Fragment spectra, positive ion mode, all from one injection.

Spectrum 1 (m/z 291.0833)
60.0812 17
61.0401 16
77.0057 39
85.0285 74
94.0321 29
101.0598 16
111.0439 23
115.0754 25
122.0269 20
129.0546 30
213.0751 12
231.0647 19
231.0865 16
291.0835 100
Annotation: Fragments with one fitting formula: 129.0546 C6H9O3+, 115.0754 C6H11O2+, 111.0439 C6H7O2+, 101.0598 C5H9O2+, 85.0285 C4H5O2+, 60.0812 C3H10N+. Formula: undetermined. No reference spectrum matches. Eluted at 0.7 min.

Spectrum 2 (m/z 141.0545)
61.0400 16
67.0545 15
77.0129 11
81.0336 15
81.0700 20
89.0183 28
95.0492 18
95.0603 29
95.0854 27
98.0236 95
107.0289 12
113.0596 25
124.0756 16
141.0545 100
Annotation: Tentative composition C7H9O3+. Some main peaks are unassigned, so the spectrum may be mixed. Eluted at 2.0 min.

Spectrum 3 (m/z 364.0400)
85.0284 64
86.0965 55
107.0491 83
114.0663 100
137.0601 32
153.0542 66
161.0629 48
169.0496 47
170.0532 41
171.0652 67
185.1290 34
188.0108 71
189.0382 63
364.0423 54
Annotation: Fragments with one fitting formula: 137.0601 C8H9O2+, 114.0663 C4H8N3O+, 107.0491 C7H7O+, 86.0965 C5H12N+, 85.0284 C4H5O2+. Formula: undetermined. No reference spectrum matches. Eluted at 0.7 min.

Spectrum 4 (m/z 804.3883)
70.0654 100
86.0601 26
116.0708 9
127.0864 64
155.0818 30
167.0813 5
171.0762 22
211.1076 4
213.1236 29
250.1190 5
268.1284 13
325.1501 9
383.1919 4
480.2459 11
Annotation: Fragments with one fitting formula: 171.0762 C7H11N2O3+, 167.0813 C8H11N2O2+, 155.0818 C7H11N2O2+, 127.0864 C6H11N2O+, 116.0708 C5H10NO2+, 86.0601 C4H8NO+, 70.0654 C4H8N+. Formula: undetermined. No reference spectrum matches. Eluted at 2.2 min.

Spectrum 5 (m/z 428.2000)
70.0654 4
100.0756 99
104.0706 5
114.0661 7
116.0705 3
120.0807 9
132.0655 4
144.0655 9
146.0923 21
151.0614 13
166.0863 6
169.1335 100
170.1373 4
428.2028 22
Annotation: Fragments with one fitting formula: 169.1335 C9H17N2O+, 151.0614 C6H7N4O+, 146.0923 C5H12N3O2+, 144.0655 C6H10NO3+, 120.0807 C8H10N+, 114.0661 C4H8N3O+, 100.0756 C5H10NO+. Formula: undetermined. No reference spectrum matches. Eluted at 0.5 min.

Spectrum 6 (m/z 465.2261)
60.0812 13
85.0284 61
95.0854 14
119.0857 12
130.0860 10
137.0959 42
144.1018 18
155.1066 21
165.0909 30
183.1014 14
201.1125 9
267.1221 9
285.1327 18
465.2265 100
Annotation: Candidate ion formulas, none certain: C20H37N2O8S+ (score 0.53, explains 100%). Assuming C20H37N2O8S+: main product ions: 285.1327 C14H21O6+, 267.1221 C14H19O5+, 201.1125 C10H17O4+, 183.1014 C10H15O3+, 165.0909 C10H13O2+, 155.1066 C9H15O2+, 144.1018 C7H14NO2+, 137.0959 C9H13O+, 130.0860 C6H12NO2+, 119.0857 C9H11+, 95.0854 C7H11+, 85.0284 C4H5O2+, 60.0812 C3H10N+. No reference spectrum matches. Eluted at 2.1 min.

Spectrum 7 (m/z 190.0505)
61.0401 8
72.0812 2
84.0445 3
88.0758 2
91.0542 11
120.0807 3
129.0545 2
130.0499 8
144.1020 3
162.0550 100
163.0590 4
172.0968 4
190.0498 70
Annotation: C10H8NO3+; most likely C10H7NO3 as [M+H]+. No structure assigned. (p = 0.87). Eluted at 1.6 min.
Peak formulas, by exact mass: 91.0542 C7H7+ loss of C3HNO3; 162.0550 C9H8NO2+ loss of CO; 190.0498 precursor
Chance of each structure for C10H7NO3 [M+H]+: 0.36 Kynurenic acid, O=C(O)c1cc(=O)c2ccccc2[nH]1; 0.04 8-hydroxy-2-quinolinecarboxylic acid, O=C(O)c1ccc2cccc(O)c2n1; 0.60 not listed

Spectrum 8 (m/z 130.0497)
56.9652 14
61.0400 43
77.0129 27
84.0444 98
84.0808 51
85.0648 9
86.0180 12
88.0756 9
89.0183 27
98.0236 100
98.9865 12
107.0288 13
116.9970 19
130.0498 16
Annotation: C5H8NO3+; most likely C5H7NO3 as [M+H]+. No structure assigned. Eluted at 1.1 min.

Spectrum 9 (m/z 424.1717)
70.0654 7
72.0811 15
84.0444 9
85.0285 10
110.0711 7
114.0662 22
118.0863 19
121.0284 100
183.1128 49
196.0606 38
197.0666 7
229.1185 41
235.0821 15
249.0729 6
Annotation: Fragments with one fitting formula: 118.0863 C5H12NO2+, 114.0662 C4H8N3O+, 110.0711 C5H8N3+, 85.0285 C4H5O2+, 84.0444 C4H6NO+, 72.0811 C4H10N+, 70.0654 C4H8N+. Candidate ion formulas, none certain: C19H26N3O8+ (score 0.30, explains 91%). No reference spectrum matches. Eluted at 0.8 min.

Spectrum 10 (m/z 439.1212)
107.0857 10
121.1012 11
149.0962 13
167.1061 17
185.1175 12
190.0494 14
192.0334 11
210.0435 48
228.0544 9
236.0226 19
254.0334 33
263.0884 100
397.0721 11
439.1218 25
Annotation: Tentative composition C18H24NaO11+. Another ion of the same compound would help confirm this. (p = 0.67). Eluted at 1.4 min.
Peak formulas, by exact mass: 107.0857 C8H11+; 121.1012 C9H13+; 149.0962 C10H13O+; 167.1061 C10H15O2+; 185.1175 C10H17O3+; 263.0884 C12H16NaO5+; 439.1218 precursor

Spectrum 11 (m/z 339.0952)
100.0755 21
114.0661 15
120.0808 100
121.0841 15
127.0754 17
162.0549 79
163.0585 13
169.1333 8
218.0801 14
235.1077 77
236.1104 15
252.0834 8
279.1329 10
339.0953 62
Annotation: Tentative composition C13H20KN2O6+. Another ion of the same compound would help confirm this. (p = 0.52). Eluted at 0.8 min.
Peak formulas, by exact mass: 100.0755 C5H10NO+; 120.0808 C8H10N+; 127.0754 C7H11O2+; 162.0549 C9H8NO2+; 169.1333 C9H17N2O+; 235.1077 C12H15N2O3+; 339.0953 precursor

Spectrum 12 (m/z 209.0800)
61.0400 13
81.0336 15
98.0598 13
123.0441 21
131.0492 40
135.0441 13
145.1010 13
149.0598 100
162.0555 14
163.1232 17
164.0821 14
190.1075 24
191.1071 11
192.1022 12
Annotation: Tentative composition C11H13O4+. (p = 0.86). Eluted at 1.7 min.
Peak formulas, by exact mass: 81.0336 C5H5O+; 123.0441 C7H7O2+ loss of C4H6O2; 131.0492 C9H7O+ loss of C2H6O3; 135.0441 C8H7O2+ loss of C3H6O2; 149.0598 C9H9O2+ loss of C2H4O2

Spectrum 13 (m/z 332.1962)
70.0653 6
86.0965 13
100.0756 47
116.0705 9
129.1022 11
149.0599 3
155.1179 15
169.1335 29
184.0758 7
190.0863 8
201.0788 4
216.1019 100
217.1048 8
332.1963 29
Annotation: C18H26N3O3+; most likely C18H25N3O3 as [M+H]+. No structure assigned. (p = 0.78). Eluted at 1.9 min.
Peak formulas, by exact mass: 70.0653 C4H8N+; 86.0965 C5H12N+; 100.0756 C5H10NO+; 116.0705 C5H10NO2+; 129.1022 C6H13N2O+; 155.1179 C8H15N2O+; 169.1335 C9H17N2O+; 184.0758 C12H10NO+; 190.0863 C11H12NO2+; 216.1019 C13H14NO2+; 332.1963 precursor

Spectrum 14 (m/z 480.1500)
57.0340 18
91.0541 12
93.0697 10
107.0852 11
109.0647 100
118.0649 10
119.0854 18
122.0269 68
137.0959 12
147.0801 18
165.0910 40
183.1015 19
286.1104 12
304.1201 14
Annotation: C19H30NO11S+; most likely C19H29NO11S as [M+H]+. No structure assigned. (p = 0.75). Eluted at 1.3 min.
Peak formulas, by exact mass: 57.0340 C3H5O+; 91.0541 C7H7+; 93.0697 C7H9+; 107.0852 C8H11+; 109.0647 C7H9O+; 118.0649 C8H8N+; 119.0854 C9H11+; 122.0269 C3H8NO2S+; 137.0959 C9H13O+; 147.0801 C10H11O+; 165.0910 C10H13O2+; 183.1015 C10H15O3+; 286.1104 C13H20NO4S+; 304.1201 C13H22NO5S+

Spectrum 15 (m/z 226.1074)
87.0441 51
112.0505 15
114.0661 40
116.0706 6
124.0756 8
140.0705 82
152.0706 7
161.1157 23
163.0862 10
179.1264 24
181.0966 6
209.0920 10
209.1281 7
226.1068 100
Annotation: C11H16NO4+; most likely C11H15NO4 as [M+H]+. No structure assigned. Likely class: Carboxylic acids and derivatives. This scan alone may not settle the call. (p = 0.75). Eluted at 0.6 min.
Peak formulas, by exact mass: 87.0441 C4H7O2+; 124.0756 C7H10NO+; 140.0705 C7H10NO2+ loss of C4H6O2; 152.0706 C8H10NO2+ loss of C3H6O2; 226.1068 precursor

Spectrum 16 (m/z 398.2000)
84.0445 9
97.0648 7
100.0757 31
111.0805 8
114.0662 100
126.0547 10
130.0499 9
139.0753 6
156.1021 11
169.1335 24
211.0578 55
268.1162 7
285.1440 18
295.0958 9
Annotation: Fragments with one fitting formula: 169.1335 C9H17N2O+, 156.1021 C8H14NO2+, 130.0499 C5H8NO3+, 126.0547 C6H8NO2+, 114.0662 C4H8N3O+, 111.0805 C7H11O+, 100.0757 C5H10NO+, 97.0648 C6H9O+, 84.0445 C4H6NO+. Formula: undetermined. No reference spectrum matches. Eluted at 0.9 min.

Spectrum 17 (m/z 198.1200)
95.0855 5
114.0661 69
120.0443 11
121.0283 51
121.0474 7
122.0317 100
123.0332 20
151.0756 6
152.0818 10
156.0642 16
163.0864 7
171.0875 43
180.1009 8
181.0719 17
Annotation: Formula: undetermined. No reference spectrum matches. Eluted at 0.7 min.

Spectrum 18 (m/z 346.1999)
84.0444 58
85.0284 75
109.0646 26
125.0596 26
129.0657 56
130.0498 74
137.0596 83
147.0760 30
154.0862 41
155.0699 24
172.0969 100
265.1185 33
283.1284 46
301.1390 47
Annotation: Fragments with one fitting formula: 172.0969 C8H14NO3+, 154.0862 C8H12NO2+, 130.0498 C5H8NO3+, 129.0657 C5H9N2O2+, 125.0596 C7H9O2+, 109.0646 C7H9O+, 85.0284 C4H5O2+, 84.0444 C4H6NO+. Candidate ion formulas, none certain: C20H28NO4+ (score 0.12, explains 64%). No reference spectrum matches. Eluted at 1.0 min.

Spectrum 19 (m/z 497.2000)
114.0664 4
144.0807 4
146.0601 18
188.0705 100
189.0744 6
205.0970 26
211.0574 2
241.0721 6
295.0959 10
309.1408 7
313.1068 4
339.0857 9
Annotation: Candidate ion formulas, none certain: C23H30N4NaO7+ (score 0.08, explains 100%). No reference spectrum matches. Eluted at 0.9 min.

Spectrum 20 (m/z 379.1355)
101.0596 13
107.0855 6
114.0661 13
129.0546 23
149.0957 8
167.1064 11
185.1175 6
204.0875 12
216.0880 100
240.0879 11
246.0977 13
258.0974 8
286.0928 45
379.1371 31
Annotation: C15H19N6O6+; most likely C15H18N6O6 as [M+H]+. No structure assigned. (p = 0.86). Eluted at 2.0 min.
Peak formulas, by exact mass: 101.0596 C5H9O2+; 107.0855 C8H11+; 114.0661 C4H8N3O+; 129.0546 C6H9O3+; 149.0957 C10H13O+; 167.1064 C10H15O2+; 216.0880 C10H10N5O+; 240.0879 C12H10N5O+; 286.0928 C13H12N5O3+ loss of C2H7NO3; 379.1371 precursor
Chance of each structure for C15H18N6O6 [M+H]+: 0.22 COC(=O)NC(C(=O)O)C(O)Cc1c(C)nc2n(C)c3nc[nH]c3c(=O)n12 (in silico); 0.78 not listed

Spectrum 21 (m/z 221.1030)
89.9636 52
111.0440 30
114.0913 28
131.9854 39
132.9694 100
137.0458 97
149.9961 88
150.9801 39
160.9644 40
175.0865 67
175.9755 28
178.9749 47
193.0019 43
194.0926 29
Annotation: Tentative composition C10H13N4O2+. This spectrum alone may not be enough to confirm it. Some main peaks are unassigned, so the spectrum may be mixed. Eluted at 0.9 min.

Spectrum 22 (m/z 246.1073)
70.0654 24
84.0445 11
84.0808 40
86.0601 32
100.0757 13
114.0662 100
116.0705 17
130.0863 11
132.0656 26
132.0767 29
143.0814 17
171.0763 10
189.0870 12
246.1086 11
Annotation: C9H16N3O5+; most likely C9H15N3O5 as [M+H]+. No structure assigned. (p = 0.82). Eluted at 0.3 min.
Peak formulas, by exact mass: 70.0654 C4H8N+; 84.0445 C4H6NO+; 84.0808 C5H10N+; 86.0601 C4H8NO+; 100.0757 C5H10NO+; 114.0662 C4H8N3O+; 130.0863 C6H12NO2+; 132.0656 C5H10NO3+; 132.0767 C4H10N3O2+; 143.0814 C6H11N2O2+; 171.0763 C7H11N2O3+ loss of C2H5NO2; 189.0870 C7H13N2O4+ loss of C2H3NO; 246.1086 precursor

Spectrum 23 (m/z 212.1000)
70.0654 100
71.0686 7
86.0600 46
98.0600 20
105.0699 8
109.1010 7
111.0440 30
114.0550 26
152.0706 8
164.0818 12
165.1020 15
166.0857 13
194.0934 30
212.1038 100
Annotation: C9H14N3O3+; most likely C9H13N3O3 as [M+H]+. No structure assigned. (p = 0.76). Eluted at 2.1 min.
Peak formulas, by exact mass: 70.0654 C4H8N+; 86.0600 C4H8NO+; 98.0600 C5H8NO+; 105.0699 C8H9+; 109.1010 C8H13+; 111.0440 C6H7O2+; 114.0550 C5H8NO2+ loss of C4H6N2O; 152.0706 C8H10NO2+ loss of CH4N2O; 164.0818 C8H10N3O+ loss of CH4O2; 212.1038 precursor

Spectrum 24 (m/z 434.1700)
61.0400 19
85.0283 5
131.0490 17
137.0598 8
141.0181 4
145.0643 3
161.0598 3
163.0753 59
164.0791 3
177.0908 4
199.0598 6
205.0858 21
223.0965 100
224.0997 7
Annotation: Candidate ion formulas, none certain: C24H24N3O5+ (score 0.64, explains 95%). Top candidate: [M+H]+ of C24H23N3O5. Assuming C24H24N3O5+: fragment formulas: 223.0965 C12H15O4+, 205.0858 C12H13O3+, 199.0598 C9H11O5+, 177.0908 C11H13O2+, 163.0753 C10H11O2+, 141.0181 C6H5O4+, 137.0598 C8H9O2+, 131.0490 C9H7O+, 85.0283 C4H5O2+. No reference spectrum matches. Eluted at 1.3 min.

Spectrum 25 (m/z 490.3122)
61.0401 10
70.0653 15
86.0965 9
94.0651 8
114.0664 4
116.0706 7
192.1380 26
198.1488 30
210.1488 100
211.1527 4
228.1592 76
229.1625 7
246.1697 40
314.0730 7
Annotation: Fragments with one fitting formula: 116.0706 C5H10NO2+, 94.0651 C6H8N+, 86.0965 C5H12N+, 70.0653 C4H8N+. Candidate ion formulas, none certain: C23H44N3O8+ (score 0.34, explains 84%). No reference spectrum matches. Eluted at 2.3 min.

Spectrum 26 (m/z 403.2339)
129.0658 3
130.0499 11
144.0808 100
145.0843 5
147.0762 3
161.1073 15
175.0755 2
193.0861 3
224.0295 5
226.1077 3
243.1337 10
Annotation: Tentative composition C21H31N4O4+. (p = 0.51). Eluted at 1.4 min.
Peak formulas, by exact mass: 130.0499 C5H8NO3+; 144.0808 C10H10N+; 161.1073 C10H13N2+; 243.1337 C11H19N2O4+

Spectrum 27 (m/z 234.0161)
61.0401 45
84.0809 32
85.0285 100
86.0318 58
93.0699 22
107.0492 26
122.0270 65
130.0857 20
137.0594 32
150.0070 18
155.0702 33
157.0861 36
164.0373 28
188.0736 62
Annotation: Fragments with one fitting formula: 85.0285 C4H5O2+. Formula: undetermined. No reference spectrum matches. Eluted at 0.7 min.

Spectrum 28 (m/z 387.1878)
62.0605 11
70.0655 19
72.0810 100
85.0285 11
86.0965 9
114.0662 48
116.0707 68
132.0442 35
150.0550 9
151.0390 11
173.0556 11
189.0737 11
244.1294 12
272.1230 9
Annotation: Fragments with one fitting formula: 173.0556 C6H9N2O4+, 116.0707 C5H10NO2+, 114.0662 C4H8N3O+, 86.0965 C5H12N+, 85.0285 C4H5O2+, 72.0810 C4H10N+, 70.0655 C4H8N+, 62.0605 C2H8NO+. Formula: undetermined. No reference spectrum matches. Eluted at 0.9 min.

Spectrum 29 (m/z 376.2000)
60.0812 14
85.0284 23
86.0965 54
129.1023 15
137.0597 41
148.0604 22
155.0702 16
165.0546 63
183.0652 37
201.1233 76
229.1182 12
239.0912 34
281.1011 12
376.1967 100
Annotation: Fragments with one fitting formula: 155.0702 C8H11O3+, 129.1023 C6H13N2O+, 86.0965 C5H12N+, 85.0284 C4H5O2+, 60.0812 C3H10N+. Formula: undetermined. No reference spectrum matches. Eluted at 0.6 min.

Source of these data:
Organism: Homo sapiens
Acquired on: Q Exactive
Preparation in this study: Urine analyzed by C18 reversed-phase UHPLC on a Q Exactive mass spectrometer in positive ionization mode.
Clinical group: healthy
Material: urine
Method: C18 RP-UHPLC positive mode, Q Exactive
Project: SEED Grants - - Urine
